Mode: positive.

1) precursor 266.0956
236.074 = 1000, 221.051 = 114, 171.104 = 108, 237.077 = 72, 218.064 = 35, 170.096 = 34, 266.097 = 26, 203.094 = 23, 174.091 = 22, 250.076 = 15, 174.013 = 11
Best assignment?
Likely metal adduct ion. Confidence 0.78. Eluted at 14.4 min.

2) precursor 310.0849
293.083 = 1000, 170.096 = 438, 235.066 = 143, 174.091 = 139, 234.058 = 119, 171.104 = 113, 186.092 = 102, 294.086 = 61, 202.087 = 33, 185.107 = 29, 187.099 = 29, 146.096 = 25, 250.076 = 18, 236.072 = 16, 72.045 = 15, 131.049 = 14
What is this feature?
Likely calcium adduct ion: CaC9H21N3O4Cl+. Confidence 0.51. Eluted at 14.4 min.

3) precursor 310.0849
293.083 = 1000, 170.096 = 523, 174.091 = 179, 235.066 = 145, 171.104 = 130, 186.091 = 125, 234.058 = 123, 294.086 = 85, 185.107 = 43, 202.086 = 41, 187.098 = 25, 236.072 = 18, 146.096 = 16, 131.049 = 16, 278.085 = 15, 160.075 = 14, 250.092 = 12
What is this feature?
Likely calcium adduct ion: CaC9H21N3O4Cl+. Confidence 0.51. Eluted at 14.5 min.

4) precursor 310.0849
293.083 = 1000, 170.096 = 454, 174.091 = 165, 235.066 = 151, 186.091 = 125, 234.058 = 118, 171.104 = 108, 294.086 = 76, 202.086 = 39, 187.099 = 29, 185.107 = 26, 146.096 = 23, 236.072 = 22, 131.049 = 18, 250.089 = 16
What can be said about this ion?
Likely calcium adduct ion: CaC9H21N3O4Cl+. Confidence 0.51. Eluted at 14.5 min.

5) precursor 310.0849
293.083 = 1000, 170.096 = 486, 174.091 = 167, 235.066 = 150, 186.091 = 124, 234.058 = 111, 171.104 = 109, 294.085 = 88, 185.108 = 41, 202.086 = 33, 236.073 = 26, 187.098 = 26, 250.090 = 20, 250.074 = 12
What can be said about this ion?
Likely calcium adduct ion: CaC9H21N3O4Cl+. Confidence 0.51. Eluted at 14.5 min.

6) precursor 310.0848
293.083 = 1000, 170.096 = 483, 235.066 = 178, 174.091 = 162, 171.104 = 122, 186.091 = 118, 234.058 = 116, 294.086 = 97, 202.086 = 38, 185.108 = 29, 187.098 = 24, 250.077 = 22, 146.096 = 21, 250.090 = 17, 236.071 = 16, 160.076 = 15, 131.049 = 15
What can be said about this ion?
Likely calcium adduct ion: CaC9H21N3O4Cl+. Confidence 0.51. Eluted at 14.5 min.

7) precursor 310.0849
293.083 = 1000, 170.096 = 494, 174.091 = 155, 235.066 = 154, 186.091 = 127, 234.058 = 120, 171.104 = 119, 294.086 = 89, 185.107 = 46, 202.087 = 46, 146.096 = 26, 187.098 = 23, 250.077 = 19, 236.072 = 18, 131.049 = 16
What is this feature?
Likely calcium adduct ion: CaC9H21N3O4Cl+. Confidence 0.51. Eluted at 14.5 min.

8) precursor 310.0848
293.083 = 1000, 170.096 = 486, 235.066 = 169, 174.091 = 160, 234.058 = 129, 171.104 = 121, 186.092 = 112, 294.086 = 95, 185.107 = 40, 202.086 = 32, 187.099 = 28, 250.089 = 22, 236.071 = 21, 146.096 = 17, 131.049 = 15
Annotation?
Likely calcium adduct ion: CaC9H21N3O4Cl+. Confidence 0.51. Eluted at 14.5 min.

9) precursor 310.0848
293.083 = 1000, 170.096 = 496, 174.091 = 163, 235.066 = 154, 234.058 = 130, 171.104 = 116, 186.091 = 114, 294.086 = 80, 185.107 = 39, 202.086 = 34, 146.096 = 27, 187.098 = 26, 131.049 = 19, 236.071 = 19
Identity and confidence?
Likely calcium adduct ion: CaC9H21N3O4Cl+. Confidence 0.51. Eluted at 14.5 min.

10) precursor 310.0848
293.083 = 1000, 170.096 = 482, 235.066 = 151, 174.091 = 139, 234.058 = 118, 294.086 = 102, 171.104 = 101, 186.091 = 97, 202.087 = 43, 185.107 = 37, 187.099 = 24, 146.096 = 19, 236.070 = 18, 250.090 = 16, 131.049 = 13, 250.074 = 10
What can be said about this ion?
Likely calcium adduct ion: CaC9H21N3O4Cl+. Confidence 0.51. Eluted at 14.5 min.

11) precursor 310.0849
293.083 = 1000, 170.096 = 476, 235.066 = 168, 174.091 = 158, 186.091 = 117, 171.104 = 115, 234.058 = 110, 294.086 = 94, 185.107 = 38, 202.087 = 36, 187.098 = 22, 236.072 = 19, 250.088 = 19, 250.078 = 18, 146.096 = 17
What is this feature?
Likely calcium adduct ion: CaC9H21N3O4Cl+. Confidence 0.51. Eluted at 14.6 min.

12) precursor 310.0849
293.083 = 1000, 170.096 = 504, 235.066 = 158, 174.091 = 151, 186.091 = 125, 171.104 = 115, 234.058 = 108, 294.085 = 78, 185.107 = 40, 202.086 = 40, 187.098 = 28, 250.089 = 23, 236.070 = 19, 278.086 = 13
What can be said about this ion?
Likely calcium adduct ion: CaC9H21N3O4Cl+. Confidence 0.51. Eluted at 14.6 min.

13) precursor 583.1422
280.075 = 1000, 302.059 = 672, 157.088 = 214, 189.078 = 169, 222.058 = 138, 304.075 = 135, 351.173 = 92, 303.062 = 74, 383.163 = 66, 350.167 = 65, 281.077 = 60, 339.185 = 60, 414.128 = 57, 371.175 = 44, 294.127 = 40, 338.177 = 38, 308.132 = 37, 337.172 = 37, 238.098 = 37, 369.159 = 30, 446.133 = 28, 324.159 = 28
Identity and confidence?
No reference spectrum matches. Tentative formulas, best first: C24H27N2O15+, score 0.08. Eluted at 14.6 min.

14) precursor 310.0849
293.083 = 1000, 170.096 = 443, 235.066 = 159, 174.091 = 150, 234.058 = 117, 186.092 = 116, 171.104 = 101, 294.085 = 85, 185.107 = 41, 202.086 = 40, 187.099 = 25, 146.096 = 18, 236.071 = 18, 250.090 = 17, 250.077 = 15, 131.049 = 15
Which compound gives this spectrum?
Likely calcium adduct ion: CaC9H21N3O4Cl+. Confidence 0.51. Eluted at 14.6 min.

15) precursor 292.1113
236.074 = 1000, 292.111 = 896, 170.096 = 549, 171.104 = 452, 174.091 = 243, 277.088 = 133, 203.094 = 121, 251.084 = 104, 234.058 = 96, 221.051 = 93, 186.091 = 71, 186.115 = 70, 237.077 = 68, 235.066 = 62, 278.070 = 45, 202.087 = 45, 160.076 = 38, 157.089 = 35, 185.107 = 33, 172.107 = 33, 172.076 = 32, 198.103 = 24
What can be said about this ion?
[M+H]+ of C14H17N3O2S; best candidate, uncertain: CC=NNS(=O)(=O)c1cccc2c(N(C)C)cccc12. Confidence 0.55. Eluted at 14.6 min.
Peak formulas, by exact mass: 186.091 C12H12NO+ | 202.087 C12H12NO2+ | 234.058 C12H12NO2S+ | 236.074 C12H14NO2S+ | 251.084 C12H15N2O2S+ | 292.111 C14H18N3O2S+ precursor
Ranked candidates for C14H17N3O2S [M+H]+: 0.55 CC=NNS(=O)(=O)c1cccc2c(N(C)C)cccc12 | 0.45 not listed

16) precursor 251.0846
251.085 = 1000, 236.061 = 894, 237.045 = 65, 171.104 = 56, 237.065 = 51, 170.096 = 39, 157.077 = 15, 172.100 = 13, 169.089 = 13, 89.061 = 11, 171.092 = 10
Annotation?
Likely Dansylamide, CN(C)c1cccc2c(S(N)(=O)=O)cccc12 (C12H14N2O2S, [M+H]+). Confidence 0.77. Eluted at 14.6 min.
Ranked candidates for C12H14N2O2S [M+H]+: 0.77 Dansylamide, CN(C)c1cccc2c(S(N)(=O)=O)cccc12 | 0.23 not listed

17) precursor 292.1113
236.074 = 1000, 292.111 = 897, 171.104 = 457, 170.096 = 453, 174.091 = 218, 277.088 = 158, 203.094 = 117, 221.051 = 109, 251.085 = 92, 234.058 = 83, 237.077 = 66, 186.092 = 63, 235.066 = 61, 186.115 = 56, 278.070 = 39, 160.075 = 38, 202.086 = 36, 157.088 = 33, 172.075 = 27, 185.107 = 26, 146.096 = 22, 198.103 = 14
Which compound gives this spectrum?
[M+H]+ of C14H17N3O2S; best candidate, uncertain: CC=NNS(=O)(=O)c1cccc2c(N(C)C)cccc12. Confidence 0.55. Eluted at 14.6 min.
Peak formulas, by exact mass: 186.092 C12H12NO+ | 234.058 C12H12NO2S+ | 236.074 C12H14NO2S+ | 251.085 C12H15N2O2S+ | 292.111 C14H18N3O2S+ precursor
Ranked candidates for C14H17N3O2S [M+H]+: 0.55 CC=NNS(=O)(=O)c1cccc2c(N(C)C)cccc12 | 0.45 not listed

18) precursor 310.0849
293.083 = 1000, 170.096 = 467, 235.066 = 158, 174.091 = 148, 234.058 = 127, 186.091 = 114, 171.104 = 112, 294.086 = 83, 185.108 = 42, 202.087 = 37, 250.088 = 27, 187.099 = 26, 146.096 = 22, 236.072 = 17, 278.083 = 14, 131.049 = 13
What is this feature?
Likely calcium adduct ion: CaC9H21N3O4Cl+. Confidence 0.51. Eluted at 14.6 min.

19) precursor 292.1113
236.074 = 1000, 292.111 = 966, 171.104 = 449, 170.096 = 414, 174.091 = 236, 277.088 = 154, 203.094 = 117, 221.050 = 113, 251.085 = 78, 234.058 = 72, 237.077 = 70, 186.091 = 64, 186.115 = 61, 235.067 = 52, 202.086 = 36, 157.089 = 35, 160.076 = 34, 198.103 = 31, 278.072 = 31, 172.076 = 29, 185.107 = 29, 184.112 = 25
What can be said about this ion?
[M+H]+ of C14H17N3O2S; best candidate, uncertain: CC=NNS(=O)(=O)c1cccc2c(N(C)C)cccc12. Likely class: Naphthalenes. Confidence 0.55. Eluted at 14.6 min.
Peak formulas, by exact mass: 186.091 C12H12NO+ | 234.058 C12H12NO2S+ | 236.074 C12H14NO2S+ | 251.085 C12H15N2O2S+ | 292.111 C14H18N3O2S+ precursor
Ranked candidates for C14H17N3O2S [M+H]+: 0.55 CC=NNS(=O)(=O)c1cccc2c(N(C)C)cccc12 | 0.45 not listed

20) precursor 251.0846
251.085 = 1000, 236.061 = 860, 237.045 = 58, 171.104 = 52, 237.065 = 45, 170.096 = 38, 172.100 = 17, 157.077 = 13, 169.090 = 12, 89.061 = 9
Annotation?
Likely Dansylamide, CN(C)c1cccc2c(S(N)(=O)=O)cccc12 (C12H14N2O2S, [M+H]+). Confidence 0.77. Eluted at 14.6 min.
Ranked candidates for C12H14N2O2S [M+H]+: 0.77 Dansylamide, CN(C)c1cccc2c(S(N)(=O)=O)cccc12 | 0.23 not listed

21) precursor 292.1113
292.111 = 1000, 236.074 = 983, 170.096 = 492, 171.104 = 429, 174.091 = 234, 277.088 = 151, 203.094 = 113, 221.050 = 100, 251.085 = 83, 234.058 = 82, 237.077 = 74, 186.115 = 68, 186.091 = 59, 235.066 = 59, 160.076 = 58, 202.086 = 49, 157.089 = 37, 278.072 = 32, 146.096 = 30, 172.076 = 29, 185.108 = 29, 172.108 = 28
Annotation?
[M+H]+ of C14H17N3O2S; best candidate, uncertain: CC=NNS(=O)(=O)c1cccc2c(N(C)C)cccc12. Confidence 0.55. Eluted at 14.6 min.
Peak formulas, by exact mass: 160.076 C10H10NO+ | 186.091 C12H12NO+ | 202.086 C12H12NO2+ | 234.058 C12H12NO2S+ | 236.074 C12H14NO2S+ | 251.085 C12H15N2O2S+ | 292.111 C14H18N3O2S+ precursor
Ranked candidates for C14H17N3O2S [M+H]+: 0.55 CC=NNS(=O)(=O)c1cccc2c(N(C)C)cccc12 | 0.45 not listed

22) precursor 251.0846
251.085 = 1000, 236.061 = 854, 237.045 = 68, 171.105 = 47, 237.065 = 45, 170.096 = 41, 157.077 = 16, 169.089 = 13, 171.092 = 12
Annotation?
Likely Dansylamide, CN(C)c1cccc2c(S(N)(=O)=O)cccc12 (C12H14N2O2S, [M+H]+). Confidence 0.77. Eluted at 14.6 min.
Ranked candidates for C12H14N2O2S [M+H]+: 0.77 Dansylamide, CN(C)c1cccc2c(S(N)(=O)=O)cccc12 | 0.23 not listed

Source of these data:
Source given for the study: environmental samples
Study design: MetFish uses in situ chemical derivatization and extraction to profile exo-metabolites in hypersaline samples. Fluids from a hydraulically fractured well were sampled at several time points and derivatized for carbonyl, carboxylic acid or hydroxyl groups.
Method: carbonyl derivatization
Dataset: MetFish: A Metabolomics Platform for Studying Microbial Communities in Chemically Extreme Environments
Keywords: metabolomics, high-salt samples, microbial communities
